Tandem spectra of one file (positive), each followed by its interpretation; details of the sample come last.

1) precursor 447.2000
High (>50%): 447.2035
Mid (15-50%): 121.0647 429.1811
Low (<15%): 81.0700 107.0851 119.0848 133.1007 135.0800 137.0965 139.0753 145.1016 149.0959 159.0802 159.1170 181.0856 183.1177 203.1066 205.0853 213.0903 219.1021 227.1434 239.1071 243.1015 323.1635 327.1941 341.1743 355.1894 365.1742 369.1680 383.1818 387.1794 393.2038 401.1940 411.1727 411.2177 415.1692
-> Neutral losses: CH2O2 to 401.1940, C2H4O2 to 387.1794. Low-mass fragments fit 149.0959 C10H13O+, 139.0753 C8H11O2+, 135.0800 C9H11O+, 133.1007 C10H13+, 121.0647 C8H9O+, 119.0848 C9H11+, 107.0851 C8H11+, 81.0700 C6H9+. Retention time: 6.7 min.

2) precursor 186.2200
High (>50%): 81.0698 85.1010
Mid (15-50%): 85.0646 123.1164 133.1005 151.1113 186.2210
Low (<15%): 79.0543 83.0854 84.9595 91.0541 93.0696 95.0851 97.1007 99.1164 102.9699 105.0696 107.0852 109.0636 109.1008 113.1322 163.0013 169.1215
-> Low-mass fragments fit 99.1164 C7H15+, 85.1010 C6H13+. Retention time: 6.7 min.

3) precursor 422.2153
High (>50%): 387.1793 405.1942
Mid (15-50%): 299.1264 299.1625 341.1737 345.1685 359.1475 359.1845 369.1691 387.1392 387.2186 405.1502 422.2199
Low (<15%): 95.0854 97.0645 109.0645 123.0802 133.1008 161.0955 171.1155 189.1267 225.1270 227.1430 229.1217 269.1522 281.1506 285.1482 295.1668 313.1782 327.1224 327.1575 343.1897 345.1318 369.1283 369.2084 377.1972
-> Likely formula C22H28O7 ([M+NH4]+, ion C22H32NO7+). Retention time: 6.7 min.
Assigned peaks: 95.0854: C7H11+; 97.0645: C6H9O+; 109.0645: C7H9O+; 123.0802: C8H11O+; 133.1008: C10H13+; 161.0955: C11H13O+; 171.1155: C13H15+; 189.1267: C13H17O+; 225.1270: C16H17O+ loss of C6H15NO6; 227.1430: C16H19O+ loss of C6H13NO6; 229.1217: C15H17O2+ loss of C7H15NO5; 269.1522: C18H21O2+ loss of C4H11NO5; 285.1482: C18H21O3+ loss of C4H11NO4; 295.1668: C20H23O2+ loss of C2H9NO5; 299.1625: C19H23O3+ loss of C3H9NO4; 313.1782: C20H25O3+ loss of C2H7NO4; 327.1224: C19H19O5+ loss of C3H13NO2; 327.1575: C20H23O4+ loss of C2H9NO3; 341.1737: C21H25O4+ loss of CH7NO3; 343.1897: C21H27O4+ loss of CH5NO3; 345.1318: C19H21O6+ loss of C3H11NO; 345.1685: C20H25O5+ loss of C2H7NO2; 359.1475: C20H23O6+ loss of C2H9NO; 359.1845: C21H27O5+ loss of CH5NO2; 369.1691: C22H25O5+ loss of 2 H2O + NH3; 387.1793: C22H27O6+ loss of H2O + NH3; 422.2199: C22H32NO7+ precursor

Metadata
Source given for the study: environmental samples
Mass spectrometer: Q Exactive
Preparation in this study: Soil water solid phase extraction (PPL), eluted with methanol; reverse phase C18 LC-MS/MS, Q Exactive, positive electrospray.
Study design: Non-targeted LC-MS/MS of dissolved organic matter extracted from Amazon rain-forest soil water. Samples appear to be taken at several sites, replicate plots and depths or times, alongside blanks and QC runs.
Sample: setting: Amazon rain-forest soil; extract: solid phase extraction (PPL), methanol; method: C18 reverse phase, positive mode, Q Exactive; material: soil dissolved organic matter
Dataset: Soil DOM
Tags: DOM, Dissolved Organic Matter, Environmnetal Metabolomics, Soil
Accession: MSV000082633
